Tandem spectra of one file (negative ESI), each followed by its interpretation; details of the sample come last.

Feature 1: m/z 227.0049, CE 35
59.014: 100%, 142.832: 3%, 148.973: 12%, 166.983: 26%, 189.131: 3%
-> Losses from the precursor: C2H4O2 to 166.983. Ranked ion formulas (unconfirmed): C8H8N2O2PS-, score 0.08. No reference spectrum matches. Eluted at 19.6 min.

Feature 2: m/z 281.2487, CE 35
59.013: 25% [C2H3O2-], 72.060: 8%, 78.936: 7%, 281.248: 100% [precursor]
-> Ion C18H33O2-, likely [M-H]- of C18H34O2; structure open. Eluted at 19.7 min.
Chance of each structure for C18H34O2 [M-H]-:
- 11E-Hexadecenyl acetate, CCCCC=CCCCCCCCCCCOC(C)=O 0.09
- 7-Hexadecenyl acetate, CCCCCCCCC=CCCCCCCOC(C)=O 0.06
- 9E-hexadecenyl acetate, CCCCCCC=CCCCCCCCCOC(C)=O 0.03
- not listed 0.82

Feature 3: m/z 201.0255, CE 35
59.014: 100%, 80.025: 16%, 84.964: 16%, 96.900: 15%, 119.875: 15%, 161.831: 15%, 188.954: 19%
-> No confident formula. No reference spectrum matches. Eluted at 19.6 min.

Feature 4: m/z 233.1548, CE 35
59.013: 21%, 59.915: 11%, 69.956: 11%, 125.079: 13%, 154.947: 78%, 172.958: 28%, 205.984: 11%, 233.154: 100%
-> Best ion formula, uncertain: C15H21O2-. This ion alone may not settle the call. Much of the strong signal is not assigned to this ion. Eluted at 19.7 min.

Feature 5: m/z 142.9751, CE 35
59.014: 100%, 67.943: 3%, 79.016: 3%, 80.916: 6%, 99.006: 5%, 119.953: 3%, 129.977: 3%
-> Best ion formula, uncertain: C2H4ClO5-. This ion alone may not settle the call. The spectrum may be mixed. Eluted at 19.6 min.

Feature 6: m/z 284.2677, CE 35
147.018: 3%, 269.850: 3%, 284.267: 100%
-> Best ion formula, uncertain: C18H35O2-. What was isolated is the M+1 isotope of that ion. Eluted at 19.6 min.

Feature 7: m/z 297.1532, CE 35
59.013: 93% [C2H3O2-], 100.953: 14%, 101.999: 16%, 126.929: 15%, 134.053: 16%, 161.896: 12%, 173.801: 15%, 183.012: 43% [C8H7O3S-], 184.020: 15% [C8H8O3S-•], 189.786: 15%, 297.153: 100% [precursor]
-> Best ion formula, uncertain: C16H25O3S-. This scan alone may not settle the call. The spectrum may be mixed. Eluted at 19.6 min.

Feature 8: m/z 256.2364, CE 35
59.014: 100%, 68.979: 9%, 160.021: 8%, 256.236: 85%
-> Ion C16H31O2-, likely [M-H]- of C16H32O2; structure open. What was isolated is the M+1 isotope of that ion. Eluted at 19.6 min.

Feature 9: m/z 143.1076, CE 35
51.938: 4%, 59.014: 100% [C2H3O2-], 120.124: 3%, 143.107: 40% [precursor]
-> Ion C8H15O2-, likely [M-H]- of C8H16O2; structure open. Eluted at 19.6 min.
Chance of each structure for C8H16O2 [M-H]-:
- Hexyl acetate, CCCCCCOC(C)=O 0.25
- not listed 0.75

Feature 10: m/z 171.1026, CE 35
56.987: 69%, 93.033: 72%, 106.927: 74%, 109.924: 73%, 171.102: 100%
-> Best ion formula, uncertain: C9H15O3-. Much of the strong signal is not assigned to this ion. Eluted at 19.6 min.

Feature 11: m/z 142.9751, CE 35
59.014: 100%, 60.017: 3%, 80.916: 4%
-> Best ion formula, uncertain: C2H4ClO5-. This ion alone may not settle the call. The spectrum may be mixed. Eluted at 19.7 min.

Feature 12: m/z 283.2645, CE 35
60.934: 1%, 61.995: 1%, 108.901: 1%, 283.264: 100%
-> Best ion formula, uncertain: C18H35O2-. Eluted at 19.7 min.

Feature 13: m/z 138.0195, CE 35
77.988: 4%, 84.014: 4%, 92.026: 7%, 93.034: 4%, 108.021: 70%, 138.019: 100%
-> Ion C6H4NO3-, likely [M-H]- of C6H5NO3; structure open. Eluted at 19.7 min.

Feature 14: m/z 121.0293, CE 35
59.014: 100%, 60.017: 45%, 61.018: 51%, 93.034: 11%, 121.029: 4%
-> Ion C7H5O2-, likely [M-H]- of C7H6O2; structure open. Eluted at 19.6 min.

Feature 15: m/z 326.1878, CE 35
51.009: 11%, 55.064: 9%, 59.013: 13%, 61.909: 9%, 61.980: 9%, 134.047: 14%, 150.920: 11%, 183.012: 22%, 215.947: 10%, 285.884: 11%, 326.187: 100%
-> The ion is C18H29O3S-. What was isolated is the M+1 isotope of that ion. Eluted at 19.6 min.

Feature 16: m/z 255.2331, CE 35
59.014: 70% [C2H3O2-], 156.991: 3%, 255.233: 100% [precursor]
-> Ion C16H31O2-, likely [M-H]- of C16H32O2; structure open. Eluted at 19.7 min.
Chance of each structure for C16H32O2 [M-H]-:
- tetradecan-2-yl acetate, CCCCCCCCCCCCC(C)OC(C)=O 0.09
- tetradecan-6-yl acetate, CCCCCCCCC(CCCCC)OC(C)=O 0.06
- Tetradecyl acetate, CCCCCCCCCCCCCCOC(C)=O 0.06
- tetradecan-7-yl acetate, CCCCCCCC(CCCCCC)OC(C)=O 0.06
- not listed 0.73

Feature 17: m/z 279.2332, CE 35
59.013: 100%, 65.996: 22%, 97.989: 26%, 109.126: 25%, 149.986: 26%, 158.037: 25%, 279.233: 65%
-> Best ion formula, uncertain: C18H31O2-. This scan alone may not settle the call. The spectrum may be mixed. Eluted at 19.6 min.

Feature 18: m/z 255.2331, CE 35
59.014: 62% [C2H3O2-], 156.990: 2%, 255.233: 100% [precursor]
-> Ion C16H31O2-, likely [M-H]- of C16H32O2; structure open. Eluted at 19.6 min.
Chance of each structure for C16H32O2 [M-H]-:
- Tetradecyl acetate, CCCCCCCCCCCCCCOC(C)=O 0.25
- tetradecan-2-yl acetate, CCCCCCCCCCCCC(C)OC(C)=O 0.05
- tetradecan-6-yl acetate, CCCCCCCCC(CCCCC)OC(C)=O 0.04
- tetradecan-7-yl acetate, CCCCCCCC(CCCCCC)OC(C)=O 0.04
- not listed 0.62

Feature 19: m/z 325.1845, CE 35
59.013: 11% [C2H3O2-], 69.092: 4%, 94.986: 3%, 134.047: 5%, 134.972: 4%, 183.012: 33% [C8H7O3S-], 184.019: 4% [C8H8O3S-•], 193.117: 4%, 197.027: 5% [C9H9O3S-], 239.741: 3%, 262.766: 4%, 325.184: 100% [precursor]
-> [M-H]- of C18H30O3S; a weak lead is 4-dodecan-6-ylbenzenesulfonic acid, CCCCCCC(CCCCC)c1ccc(S(=O)(=O)O)cc1 or something close to it. Likely class: Benzene and substituted derivatives. This scan alone may not settle the call. Eluted at 19.7 min.
Chance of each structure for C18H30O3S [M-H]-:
- 4-dodecan-3-ylbenzenesulfonic acid, CCCCCCCCCC(CC)c1ccc(S(=O)(=O)O)cc1 0.30
- 4-dodecan-2-ylbenzenesulfonic acid, CCCCCCCCCCC(C)c1ccc(S(=O)(=O)O)cc1 0.08
- 4-dodecan-6-ylbenzenesulfonic acid, CCCCCCC(CCCCC)c1ccc(S(=O)(=O)O)cc1 0.03
- 4-(4,6,8-trimethylnonan-3-yl)benzenesulfonic acid, CCC(c1ccc(S(=O)(=O)O)cc1)C(C)CC(C)CC(C)C 0.03
- not listed 0.56

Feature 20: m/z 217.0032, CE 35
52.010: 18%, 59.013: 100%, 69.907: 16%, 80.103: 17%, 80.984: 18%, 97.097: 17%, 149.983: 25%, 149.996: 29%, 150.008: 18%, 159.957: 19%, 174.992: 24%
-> Losses from the precursor: C2H2O to 174.992. No confident formula. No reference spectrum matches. Eluted at 19.7 min.

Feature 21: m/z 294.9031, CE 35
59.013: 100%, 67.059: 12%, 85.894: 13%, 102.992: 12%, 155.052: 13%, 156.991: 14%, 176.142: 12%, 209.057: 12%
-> Likely salt cluster ion: C4H6O8ClK2-. This scan alone may not settle the call. Eluted at 19.7 min.

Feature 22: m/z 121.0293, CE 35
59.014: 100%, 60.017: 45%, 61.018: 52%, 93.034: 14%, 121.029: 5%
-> Ion C7H5O2-, likely [M-H]- of C7H6O2; structure open. Eluted at 19.7 min.

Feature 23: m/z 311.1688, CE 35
59.013: 9% [C2H3O2-], 59.929: 6%, 63.960: 5%, 82.008: 5%, 110.138: 5%, 127.109: 5%, 144.922: 6%, 183.012: 44% [C8H7O3S-], 184.019: 8% [C8H8O3S-•], 221.005: 5%, 311.168: 100% [precursor]
-> Best ion formula, uncertain: C17H27O3S-. Eluted at 19.7 min.
Chance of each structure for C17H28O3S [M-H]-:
- 4-undecylbenzenesulfonic acid, CCCCCCCCCCCc1ccc(S(=O)(=O)O)cc1 0.16
- 4-undecan-3-ylbenzenesulfonic acid, CCCCCCCCC(CC)c1ccc(S(=O)(=O)O)cc1 0.07
- C11-LAS, CCCCCCC(CCCC)c1ccc(S(=O)(=O)O)cc1 0.03
- not listed 0.74

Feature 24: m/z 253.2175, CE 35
59.013: 21% [C2H3O2-], 68.088: 10%, 108.861: 10%, 253.217: 100% [precursor]
-> Best ion formula, uncertain: C16H29O2-. Eluted at 19.7 min.
Chance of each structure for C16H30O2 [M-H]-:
- 11Z-Tetradecenyl acetate, CCC=CCCCCCCCCCCOC(C)=O 0.25
- not listed 0.75

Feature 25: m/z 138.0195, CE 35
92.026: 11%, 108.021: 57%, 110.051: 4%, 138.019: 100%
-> Ion C6H4NO3-, likely [M-H]- of C6H5NO3; structure open. Eluted at 19.6 min.

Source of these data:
Source: Vibrio cholerae
Mass spectrometer: Thermo Fusion Orbitrap
Study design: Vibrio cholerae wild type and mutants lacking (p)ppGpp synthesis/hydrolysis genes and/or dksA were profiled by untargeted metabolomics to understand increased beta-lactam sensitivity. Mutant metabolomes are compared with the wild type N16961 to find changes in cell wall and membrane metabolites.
Method: hilic neg
Strain: N16961 background
Material: bacterial cells
Sample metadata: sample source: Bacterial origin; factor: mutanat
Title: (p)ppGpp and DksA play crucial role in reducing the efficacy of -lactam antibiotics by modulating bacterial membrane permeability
